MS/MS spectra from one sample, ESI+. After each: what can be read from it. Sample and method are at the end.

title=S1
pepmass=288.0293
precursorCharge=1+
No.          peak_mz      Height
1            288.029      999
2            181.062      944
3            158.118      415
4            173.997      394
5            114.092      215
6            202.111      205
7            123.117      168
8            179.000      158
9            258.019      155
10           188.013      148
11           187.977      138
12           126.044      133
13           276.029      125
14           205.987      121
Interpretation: Precursor loses CH2O to 258.019. RT = 2.5 min

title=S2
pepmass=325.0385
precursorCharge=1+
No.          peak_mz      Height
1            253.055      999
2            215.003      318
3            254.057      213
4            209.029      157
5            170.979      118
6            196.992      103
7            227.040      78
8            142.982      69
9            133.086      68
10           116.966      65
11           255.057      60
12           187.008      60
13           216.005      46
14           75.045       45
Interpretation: Formula candidates: C14H14ClN2O3S+ (score 0.14, explains 89%). RT = 2.5 min

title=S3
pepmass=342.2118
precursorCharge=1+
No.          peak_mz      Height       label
1            103.076      999          C5H11O2+
2            236.080      779
3            89.060       424          C4H9O2+
4            297.191      413          C13H29O7+
5            133.086      358
6            147.102      286          C7H15O3+
7            214.067      112
8            177.112      110          C8H17O4+
9            342.212      79           C14H32NO8+ precursor
10           298.194      79
11           149.071      77
12           123.092      74
13           104.079      62
14           146.041      47
Interpretation: Ion C14H32NO8+, likely [M+NH4]+ of C14H28O8; structure open. This scan alone may not settle the call. Estimated probability 0.72. RT = 2.5 min.
Chance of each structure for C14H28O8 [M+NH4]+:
  COCCOCCOCCOCCOCCOCCOC=O (24%)
  not listed (76%)

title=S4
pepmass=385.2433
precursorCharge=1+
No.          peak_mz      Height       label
1            103.076      999          C5H11O2+
2            89.060       832          C4H9O2+
3            133.086      498
4            99.044       282          C5H7O2+
5            147.102      256          C7H15O3+
6            117.055      142          C5H9O3+
7            195.123      122          C8H19O5+
8            177.115      94
9            87.045       87           C4H7O2+
10           123.092      74
11           149.071      71
12           385.242      68           C17H37O9+ precursor
13           104.080      64
14           101.061      61           C5H9O2+
Interpretation: [M+H]+ of C17H36O9; best candidate, uncertain: COCCOCCOCCOCCOCCOCCOCCOCCO. Class: Organooxygen compounds. Estimated probability 0.51. RT = 2.5 min.
Chance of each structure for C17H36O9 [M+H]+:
  COCCOCCOCCOCCOCCOCCOCCOCCO (51%)
  not listed (49%)

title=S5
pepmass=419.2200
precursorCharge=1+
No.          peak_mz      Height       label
1            123.092      999          C7H11N2+
2            149.071      237          C8H9N2O+
3            271.155      134          C15H19N4O+
4            124.095      79
5            297.134      67           C16H17N4O2+
6            108.068      55
7            106.065      49           C7H8N+
Interpretation: [M+H]+ of C23H26N6O2; a weak lead is Cc1ccc(NC(=O)NC(C)c2ccccn2)cc1NC(=O)NC(C)c1ccccn1 or something close to it. Class: Benzene and substituted derivatives. Estimated probability 0.51. RT = 2.5 min

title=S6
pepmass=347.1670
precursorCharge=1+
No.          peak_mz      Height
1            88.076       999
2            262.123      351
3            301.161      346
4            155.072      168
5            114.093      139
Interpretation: Precursor loses CH2O2 to 301.161. Fragments with one fitting formula: 88.076 C4H10NO+. RT = 2.5 min

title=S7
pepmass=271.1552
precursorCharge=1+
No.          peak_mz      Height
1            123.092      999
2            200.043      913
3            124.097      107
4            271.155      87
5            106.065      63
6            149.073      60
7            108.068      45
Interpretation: Tentative composition C15H19N4O+. This scan alone may not settle the call. RT = 2.5 min

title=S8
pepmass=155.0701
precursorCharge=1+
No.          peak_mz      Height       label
1            155.070      999
2            113.964      247
3            83.050       216          C5H7O+
4            111.044      195          C6H7O2+
5            130.034      181
6            127.075      145          C7H11O2+
7            113.060      142          C6H9O2+
8            131.974      132
9            121.029      125          C7H5O2+
10           90.948       95
11           129.055      67           C6H9O3+
12           99.044       49           C5H7O2+
13           126.955      47
14           134.976      37
Interpretation: Composition C8H11O3+; not identified further. Possibly formed in the source. Estimated probability 0.98. RT = 2.5 min

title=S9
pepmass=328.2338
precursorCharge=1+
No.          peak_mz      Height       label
1            103.076      999          C5H11O2+
2            147.102      381          C7H15O3+
3            137.109      209
4            123.092      154
5            89.061       86           C4H9O2+
6            123.118      85           C9H15+
7            104.080      84
8            210.090      83
9            133.087      46
10           202.109      44
11           311.211      43
12           145.051      41           C6H9O4+
13           302.050      37
14           328.237      33           C14H34NO7+ precursor
Interpretation: [M+NH4]+ of C14H30O7; best candidate, uncertain: COCCOCCOCCOCCOCCOCCOC. Estimated probability 0.69. RT = 2.5 min.
Chance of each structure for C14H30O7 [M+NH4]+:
  COCCOCCOCCOCCOCCOCCOC (69%)
  not listed (31%)

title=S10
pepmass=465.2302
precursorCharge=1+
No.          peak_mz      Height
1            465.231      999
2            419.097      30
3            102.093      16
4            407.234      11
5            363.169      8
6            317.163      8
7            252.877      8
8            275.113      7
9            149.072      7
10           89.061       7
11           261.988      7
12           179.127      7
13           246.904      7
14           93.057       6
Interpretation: Composition C19H38NaO11+; not identified further. Another ion of the same compound would help confirm this. RT = 2.6 min

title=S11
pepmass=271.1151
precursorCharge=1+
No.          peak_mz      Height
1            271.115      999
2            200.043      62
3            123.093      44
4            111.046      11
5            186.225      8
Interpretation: Composition C11H20NaO6+; not identified further. Another ion of the same compound would help confirm this. RT = 2.6 min

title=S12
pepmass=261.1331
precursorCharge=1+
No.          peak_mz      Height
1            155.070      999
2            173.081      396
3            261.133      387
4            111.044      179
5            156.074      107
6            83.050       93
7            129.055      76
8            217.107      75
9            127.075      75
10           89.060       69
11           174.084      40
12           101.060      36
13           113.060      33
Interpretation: Likely magnesium adduct ion: MgC12H19N3O2+. Estimated probability 0.65. RT = 2.7 min

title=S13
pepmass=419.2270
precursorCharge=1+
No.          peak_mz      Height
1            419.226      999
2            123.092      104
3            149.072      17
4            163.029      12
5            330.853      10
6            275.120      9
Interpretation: Composition C18H36NaO9+; not identified further. Another ion of the same compound would help confirm this. RT = 2.7 min

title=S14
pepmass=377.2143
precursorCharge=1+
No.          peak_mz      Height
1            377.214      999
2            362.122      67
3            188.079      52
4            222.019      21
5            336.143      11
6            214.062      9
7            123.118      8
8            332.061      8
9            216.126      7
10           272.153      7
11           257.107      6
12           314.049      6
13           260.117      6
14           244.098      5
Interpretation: Composition C16H34NaO8+; not identified further. Another ion of the same compound would help confirm this. RT = 2.7 min

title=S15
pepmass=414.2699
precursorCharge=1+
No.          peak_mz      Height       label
1            101.060      999          C5H9O2+
2            103.076      781          C5H11O2+
3            89.060       389          C4H9O2+
4            414.270      352          C18H40NO9+ precursor
5            147.102      298          C7H15O3+
6            133.086      291
7            117.091      190          C6H13O2+
8            87.044       128          C4H7O2+
9            177.115      94
10           145.088      73
11           399.266      68
12           161.119      61           C8H17O3+
13           102.065      61
14           341.223      61
Interpretation: Ion C18H40NO9+, likely [M+NH4]+ of C18H36O9; structure open. This scan alone may not settle the call. Estimated probability 0.87. RT = 2.7 min.
Chance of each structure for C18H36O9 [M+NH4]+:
  CCOC(=O)CCOCCOCCOCCOCCOCCOCCOC (31%)
  COCCOCCOCCOCCOCCOCCOCCOCCC=O (12%)
  COCCOCCOCCOCCOCCOCCOCCCC(=O)OC (in silico) (3%)
  not listed (54%)

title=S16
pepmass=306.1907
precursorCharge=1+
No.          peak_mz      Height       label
1            261.133      999          C12H21O6+
2            155.070      575
3            173.081      535          C8H13O4+
4            207.069      505
5            111.044      201          C6H7O2+
6            306.190      183          C14H28NO6+ precursor
7            89.061       156          C4H9O2+
8            217.111      146
9            88.077       138
10           149.073      112
11           192.079      106
12           202.110      95
13           123.118      90           C9H15+
14           289.130      67
Interpretation: Tentative composition C14H28NO6+. This scan alone may not settle the call. Estimated probability 0.64. RT = 2.7 min

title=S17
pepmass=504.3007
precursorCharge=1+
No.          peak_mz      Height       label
1            89.061       999          C4H9O2+
2            103.076      754          C5H11O2+
3            133.086      746
4            103.039      471          C4H7O3+
5            117.055      341          C5H9O3+
6            147.102      272          C7H15O3+
7            87.045       245          C4H7O2+
8            161.083      190
9            177.112      185          C8H17O4+
10           205.110      130
11           131.072      91           C6H11O3+
12           123.093      78
13           167.119      52
14           487.283      43
Interpretation: Ion C21H46NO12+, likely [M+NH4]+ of C21H42O12; structure open. Class: Carboxylic acids and derivatives. Estimated probability 0.72. RT = 2.7 min.
Chance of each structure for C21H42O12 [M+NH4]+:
  COC(=O)COCCOCCOCCOCCOCCOCCOCCOCCOCCO (21%)
  not listed (79%)

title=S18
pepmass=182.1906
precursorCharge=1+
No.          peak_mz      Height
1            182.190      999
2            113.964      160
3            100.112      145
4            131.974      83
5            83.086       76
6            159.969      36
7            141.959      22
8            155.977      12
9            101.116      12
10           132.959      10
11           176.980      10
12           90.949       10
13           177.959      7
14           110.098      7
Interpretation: Composition C12H24N+; not identified further. RT = 2.7 min

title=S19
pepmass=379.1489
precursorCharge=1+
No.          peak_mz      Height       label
1            379.148      999          C17H20N6NaO3+ precursor
2            362.122      250          C17H17N5NaO3+
3            188.079      230
4            363.124      76
5            336.149      43
6            214.060      29
7            223.024      18
8            222.021      17
9            189.085      17
10           149.072      14           C8H9N2O+
11           333.064      13
12           155.072      12
13           305.091      10
14           202.110      9
Interpretation: Tentative composition C17H20N6NaO3+. Estimated probability 0.61. RT = 2.7 min

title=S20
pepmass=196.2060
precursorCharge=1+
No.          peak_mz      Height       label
1            196.206      999          C13H26N+ precursor
2            114.128      210          C7H16N+
3            83.086       64           C6H11+
4            115.131      19
5            152.143      17           C10H18N+
6            112.113      7
Interpretation: [M+H]+ of C13H25N, probably N,N-Dicyclohexylmethylamine, CN(C1CCCCC1)C1CCCCC1. Class: Organonitrogen compounds. Estimated probability 0.88. RT = 2.7 min.
Chance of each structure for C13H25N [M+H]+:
  N,N-Dicyclohexylmethylamine, CN(C1CCCCC1)C1CCCCC1 (88%)
  N-hept-6-enylcyclohexanamine, C=CCCCCCNC1CCCCC1 (5%)
  not listed (7%)

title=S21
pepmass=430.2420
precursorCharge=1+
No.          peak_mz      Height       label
1            216.123      999          C10H18NO4+
2            103.076      408          C5H11O2+
3            430.243      311          C21H36NO8+ precursor
4            159.065      288          C7H11O4+
5            123.117      243          C9H15+
6            217.127      149
7            89.060       144          C4H9O2+
8            147.102      135          C7H15O3+
9            115.039      118          C5H7O3+
10           133.086      98
11           102.092      81           C5H12NO+
12           81.070       80           C6H9+
13           99.045       74           C5H7O2+
14           84.081       64           C5H10N+
Interpretation: [M+H]+ of C21H35NO8; a weak lead is COC(=O)CCC(=O)OCCN1C(C)(C)CC(OC(=O)CCC(=O)OC)CC1(C)C or something close to it. Estimated probability 0.50. RT = 2.8 min.
Chance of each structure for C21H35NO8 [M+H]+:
  COC(=O)CCC(=O)OCCN1C(C)(C)CC(OC(=O)CCC(=O)OC)CC1(C)C (11%)
  CC1(C)CC(OC(=O)CCCC(=O)O)CC(C)(C)N1CCOC(=O)CCCC(=O)O (in silico) (3%)
  not listed (86%)

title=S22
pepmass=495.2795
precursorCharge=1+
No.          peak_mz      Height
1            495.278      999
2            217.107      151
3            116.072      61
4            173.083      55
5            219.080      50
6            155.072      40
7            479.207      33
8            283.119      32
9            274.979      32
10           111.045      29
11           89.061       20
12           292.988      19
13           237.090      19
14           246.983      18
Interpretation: Fragments with one fitting formula: 116.072 C5H10NO2+, 89.061 C4H9O2+. RT = 2.8 min

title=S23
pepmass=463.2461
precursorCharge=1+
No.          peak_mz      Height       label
1            123.092      999          C7H11N2+
2            167.118      553          C9H15N2O+
3            463.252      255
4            149.071      187          C8H9N2O+
5            271.155      167          C15H19N4O+
6            193.097      131          C10H13N2O2+
7            315.182      109
8            124.095      97
9            122.084      52
10           212.201      52
11           168.122      51
12           149.108      45           C9H13N2+
13           175.086      45           C10H11N2O+
14           341.162      44
Interpretation: Ion C25H31N6O3+, likely [M+H]+ of C25H30N6O3; structure open. Class: Benzene and substituted derivatives. Estimated probability 0.87. RT = 2.8 min

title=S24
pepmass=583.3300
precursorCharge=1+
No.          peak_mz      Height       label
1            583.330      999          C25H52NaO13+ precursor
2            303.095      185          C9H19O11+
3            304.098      35
Interpretation: [M+Na]+ of C25H52O13; best candidate, uncertain: COCCOCCOCCOCCOCCOCCOCCOCCOCCOCCOCCOCCO. Class: Organooxygen compounds. Another ion of the same compound would help confirm this. Estimated probability 0.65. RT = 2.8 min

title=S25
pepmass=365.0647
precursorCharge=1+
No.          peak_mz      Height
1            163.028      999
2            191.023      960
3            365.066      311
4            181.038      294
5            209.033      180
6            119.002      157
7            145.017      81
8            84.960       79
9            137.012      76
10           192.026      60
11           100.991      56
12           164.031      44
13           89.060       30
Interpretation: Formula candidates: C12H17N2O9S+ (score 0.23, explains 93%). RT = 2.9 min

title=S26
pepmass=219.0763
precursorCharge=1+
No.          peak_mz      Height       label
1            219.076      999          C11H11N2O3+ precursor
2            175.050      278          C9H7N2O2+
3            147.055      230          C8H7N2O+
4            156.076      40
5            174.084      36
6            176.054      35
7            132.044      32           C8H6NO+
8            111.044      22           C6H7O2+
9            148.059      22
10           120.045      20           C7H6NO+
11           112.049      19
12           155.072      19
13           150.055      14           C8H8NO2+
14           175.089      14
Interpretation: Ion C11H11N2O3+, likely [M+H]+ of C11H10N2O3; structure open. Estimated probability 0.72. RT = 2.9 min

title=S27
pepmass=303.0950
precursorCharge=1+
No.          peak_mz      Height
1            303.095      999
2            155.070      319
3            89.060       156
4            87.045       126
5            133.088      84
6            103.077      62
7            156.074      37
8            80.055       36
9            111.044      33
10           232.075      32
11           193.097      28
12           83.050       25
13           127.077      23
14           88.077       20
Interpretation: Fragments with one fitting formula: 89.060 C4H9O2+, 88.077 C4H10NO+, 87.045 C4H7O2+. Possible markers: 89.060 (polyethylene glycol unit). RT = 2.9 min

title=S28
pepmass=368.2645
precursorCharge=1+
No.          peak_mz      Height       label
1            89.060       999          C4H9O2+
2            133.086      545
3            177.112      363          C8H17O4+
4            123.092      270
5            368.264      230          C17H38NO7+ precursor
6            297.134      220
7            100.076      200          C5H10NO+
8            283.175      142          C12H27O7+
9            103.076      133          C5H11O2+
10           87.045       128          C4H7O2+
11           149.071      127
12           117.091      91           C6H13O2+
13           86.097       88           C5H12N+
14           217.107      84
Interpretation: Tentative composition C17H38NO7+. Another ion of the same compound would help confirm this. Estimated probability 0.89. RT = 2.9 min

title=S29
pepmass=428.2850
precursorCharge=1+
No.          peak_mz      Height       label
1            89.060       999          C4H9O2+
2            133.086      674
3            87.045       427          C4H7O2+
4            103.076      332          C5H11O2+
5            129.091      268          C7H13O2+
6            85.065       185          C5H9O+
7            177.112      178          C8H17O4+
8            149.071      151
9            173.117      141          C9H17O3+
10           147.103      96           C7H15O3+
11           411.259      96           C19H39O9+
12           193.100      70           C15H13+
13           219.076      65
14           167.118      55
Interpretation: Ion C19H42NO9+, likely [M+NH4]+ of C19H38O9; structure open. Estimated probability 0.89. RT = 3.0 min.
Chance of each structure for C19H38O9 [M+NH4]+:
  C=CCOCCOCCOCCOCCOCCOCCOCCOCCO (21%)
  C=C(C)OCCOCCOCCOCCOCCOCCOCCOCCO (4%)
  not listed (75%)

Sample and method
Source: Homo sapiens
Acquired on: Q Exactive
Study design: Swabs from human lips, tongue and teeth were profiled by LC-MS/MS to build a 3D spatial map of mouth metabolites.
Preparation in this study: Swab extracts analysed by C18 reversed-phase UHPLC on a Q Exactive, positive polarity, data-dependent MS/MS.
Method: C18 RP-UHPLC, Q Exactive, positive mode
Material: mouth swab
Dataset: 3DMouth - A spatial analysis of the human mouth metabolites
